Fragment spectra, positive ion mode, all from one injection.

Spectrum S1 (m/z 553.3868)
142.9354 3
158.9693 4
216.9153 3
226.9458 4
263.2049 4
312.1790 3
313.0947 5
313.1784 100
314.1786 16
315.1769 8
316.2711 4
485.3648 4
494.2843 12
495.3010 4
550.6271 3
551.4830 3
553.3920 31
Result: Best ion formula, uncertain: C30H58NaO5S+. Eluted at 532 s.
Possible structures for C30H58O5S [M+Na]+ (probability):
Didodecyl 3,3'-sulphinylbispropionate, CCCCCCCCCCCCOC(=O)CC[S+]([O-])CCC(=O)OCCCCCCCCCCCC, p=0.37
something else, p=0.63
Fragment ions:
313.1784 C15H30NaO3S+
553.3920 C30H58NaO5S+ (precursor)

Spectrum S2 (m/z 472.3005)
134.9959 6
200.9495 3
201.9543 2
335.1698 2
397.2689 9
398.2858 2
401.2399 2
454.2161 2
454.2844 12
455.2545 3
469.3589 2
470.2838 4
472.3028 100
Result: Best ion formula, uncertain: C26H43NNaO5+. Eluted at 535 s.

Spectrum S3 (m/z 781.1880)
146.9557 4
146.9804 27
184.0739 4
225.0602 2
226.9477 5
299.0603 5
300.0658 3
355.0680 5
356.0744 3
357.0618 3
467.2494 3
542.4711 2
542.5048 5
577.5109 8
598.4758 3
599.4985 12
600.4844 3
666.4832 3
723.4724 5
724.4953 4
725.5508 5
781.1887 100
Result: Reads as siloxane background ion. This scan alone may not settle the call. Eluted at 538 s.

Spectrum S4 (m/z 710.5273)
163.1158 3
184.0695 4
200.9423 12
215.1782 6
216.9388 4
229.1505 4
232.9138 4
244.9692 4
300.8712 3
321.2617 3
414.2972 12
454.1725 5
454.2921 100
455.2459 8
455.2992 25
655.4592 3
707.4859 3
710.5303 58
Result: Likely formula C42H73NO6 ([M+Na]+, ion C42H73NNaO6+). This scan alone may not settle the call. Eluted at 542 s.
Possible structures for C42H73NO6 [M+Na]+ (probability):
CCCCCCCCCCCCCCCC(=O)OC1CCC2(C)C(CCC3C2CC(O)C2(C)C(C(C)CCC(=O)NCC(=O)O)CCC32)C1, p=0.28
CCCCCCCCCCCCCCCC(=O)OC1CC2C(CCC3CC(O)CCC32C)C2CCC(C(C)CCC(=O)NCC(=O)O)C12C (in silico), p=0.03
CCCCCCCCCCCCCCCC(=O)OC1CC2CC(O)CCC2(C)C2CCC3(C)C(C(C)CCC(=O)NCC(=O)O)CCC3C12 (in silico), p=0.03
something else, p=0.66
Fragment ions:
454.2921 C26H41NNaO4+
710.5303 C42H73NNaO6+ (precursor)

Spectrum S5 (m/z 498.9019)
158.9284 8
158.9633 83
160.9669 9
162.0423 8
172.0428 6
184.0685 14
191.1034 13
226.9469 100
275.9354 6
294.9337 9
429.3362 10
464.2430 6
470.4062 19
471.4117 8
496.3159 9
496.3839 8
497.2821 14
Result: Reads as inorganic or metal-containing ion. Eluted at 545 s.

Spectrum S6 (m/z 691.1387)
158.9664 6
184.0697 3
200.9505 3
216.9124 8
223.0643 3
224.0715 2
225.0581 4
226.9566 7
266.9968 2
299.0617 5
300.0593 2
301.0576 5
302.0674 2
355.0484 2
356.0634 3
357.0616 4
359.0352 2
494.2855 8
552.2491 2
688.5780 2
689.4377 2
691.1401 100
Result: Reads as inorganic or metal-containing ion. This scan alone may not settle the call. Eluted at 550 s.

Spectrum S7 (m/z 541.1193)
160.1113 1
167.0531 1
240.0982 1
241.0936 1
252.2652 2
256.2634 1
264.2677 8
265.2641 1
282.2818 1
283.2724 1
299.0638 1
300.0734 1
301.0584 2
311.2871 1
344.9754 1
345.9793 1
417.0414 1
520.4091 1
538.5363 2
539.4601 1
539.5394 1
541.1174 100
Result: Reads as siloxane background ion. This scan alone may not settle the call. Eluted at 559 s.

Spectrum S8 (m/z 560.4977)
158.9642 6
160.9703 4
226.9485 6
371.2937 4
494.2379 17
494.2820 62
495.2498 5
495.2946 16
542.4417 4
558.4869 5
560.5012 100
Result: Composition C34H67NNaO3+; not identified further. This ion alone may not settle the call. Eluted at 559 s.

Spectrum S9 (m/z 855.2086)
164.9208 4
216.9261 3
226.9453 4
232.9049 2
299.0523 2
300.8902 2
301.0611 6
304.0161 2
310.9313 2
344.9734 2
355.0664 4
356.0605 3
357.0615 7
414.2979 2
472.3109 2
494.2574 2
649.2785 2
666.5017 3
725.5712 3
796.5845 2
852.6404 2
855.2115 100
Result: Best ion formula, uncertain: C42H40NaO18+. This scan alone may not settle the call. Eluted at 561 s.
Fragment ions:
310.9313 CH4NaO17+
355.0664 C15H15O10+
855.2115 C42H40NaO18+ (precursor)

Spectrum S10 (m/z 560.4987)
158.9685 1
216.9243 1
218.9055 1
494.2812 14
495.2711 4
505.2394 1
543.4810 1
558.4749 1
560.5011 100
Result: Composition C34H67NNaO3+; not identified further. This ion alone may not settle the call. Eluted at 561 s.

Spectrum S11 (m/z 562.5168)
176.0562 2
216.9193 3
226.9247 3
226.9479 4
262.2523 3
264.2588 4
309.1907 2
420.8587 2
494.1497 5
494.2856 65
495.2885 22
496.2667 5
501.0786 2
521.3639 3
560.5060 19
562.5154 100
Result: Best ion formula, uncertain: C36H68NO3+. This scan alone may not settle the call. Eluted at 574 s.

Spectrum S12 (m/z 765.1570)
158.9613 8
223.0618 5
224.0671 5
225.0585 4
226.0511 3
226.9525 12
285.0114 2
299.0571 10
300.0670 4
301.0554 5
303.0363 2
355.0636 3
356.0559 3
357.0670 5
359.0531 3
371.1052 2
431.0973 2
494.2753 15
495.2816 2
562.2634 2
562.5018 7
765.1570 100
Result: Reads as siloxane background ion. This scan alone may not settle the call. Eluted at 574 s.

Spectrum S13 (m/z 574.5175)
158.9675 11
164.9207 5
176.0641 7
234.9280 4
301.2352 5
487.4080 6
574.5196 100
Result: Composition C35H69NNaO3+; not identified further. This ion alone may not settle the call. Eluted at 579 s.

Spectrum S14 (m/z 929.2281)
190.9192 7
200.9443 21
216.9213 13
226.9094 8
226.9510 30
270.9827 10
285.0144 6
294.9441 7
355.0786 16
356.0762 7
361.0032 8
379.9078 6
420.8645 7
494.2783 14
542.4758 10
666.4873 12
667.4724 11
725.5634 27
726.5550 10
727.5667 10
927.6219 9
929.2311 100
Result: Reads as siloxane background ion. This scan alone may not settle the call. Eluted at 586 s.

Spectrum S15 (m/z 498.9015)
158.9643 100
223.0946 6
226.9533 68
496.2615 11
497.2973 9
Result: Reads as inorganic or metal-containing ion. This scan alone may not settle the call. Eluted at 589 s.

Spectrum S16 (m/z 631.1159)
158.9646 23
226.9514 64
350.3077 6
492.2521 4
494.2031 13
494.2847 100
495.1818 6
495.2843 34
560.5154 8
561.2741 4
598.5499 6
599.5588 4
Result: Reads as inorganic or metal-containing ion. This scan alone may not settle the call. Eluted at 590 s.

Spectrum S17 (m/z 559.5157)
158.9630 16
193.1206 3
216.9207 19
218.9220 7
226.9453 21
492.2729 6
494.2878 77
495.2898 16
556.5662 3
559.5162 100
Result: Reads as inorganic or metal-containing ion. This scan alone may not settle the call. Eluted at 591 s.

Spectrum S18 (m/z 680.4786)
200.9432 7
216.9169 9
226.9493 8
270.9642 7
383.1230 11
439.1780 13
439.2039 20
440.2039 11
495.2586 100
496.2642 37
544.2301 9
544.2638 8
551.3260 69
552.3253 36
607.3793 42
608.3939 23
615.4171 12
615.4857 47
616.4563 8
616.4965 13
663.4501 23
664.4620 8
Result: Best ion formula, uncertain: C42H67NO4P+. Eluted at 594 s.

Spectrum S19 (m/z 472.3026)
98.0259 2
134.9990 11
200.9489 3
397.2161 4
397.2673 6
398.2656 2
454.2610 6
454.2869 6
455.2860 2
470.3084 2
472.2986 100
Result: Composition C26H43NNaO5+; not identified further. Eluted at 597 s.

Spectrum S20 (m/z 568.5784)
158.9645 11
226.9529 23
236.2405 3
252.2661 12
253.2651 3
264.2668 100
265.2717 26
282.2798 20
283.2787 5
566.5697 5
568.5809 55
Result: Ranked ion formulas (unconfirmed): C40H74N+, score 0.29. Eluted at 597 s.

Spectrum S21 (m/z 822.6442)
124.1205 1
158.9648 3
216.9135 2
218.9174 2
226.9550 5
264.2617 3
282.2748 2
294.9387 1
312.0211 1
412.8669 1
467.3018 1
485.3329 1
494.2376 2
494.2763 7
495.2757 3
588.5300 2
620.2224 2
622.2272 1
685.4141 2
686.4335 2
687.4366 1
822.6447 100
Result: Best ion formula, uncertain: C46H89NNaO9+. This scan alone may not settle the call. Eluted at 602 s.

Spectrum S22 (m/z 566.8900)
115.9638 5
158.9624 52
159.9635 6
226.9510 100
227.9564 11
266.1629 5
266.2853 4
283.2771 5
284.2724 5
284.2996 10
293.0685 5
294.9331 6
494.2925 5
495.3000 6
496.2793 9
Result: Likely salt cluster ion: C8O8F12Na5+. Eluted at 619 s.

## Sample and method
Source given for the study: animalia
Instrument: maXis
Preparation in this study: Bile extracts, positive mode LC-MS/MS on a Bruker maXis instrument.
Method: positive mode LC-MS/MS, maXis
Material: bile
Data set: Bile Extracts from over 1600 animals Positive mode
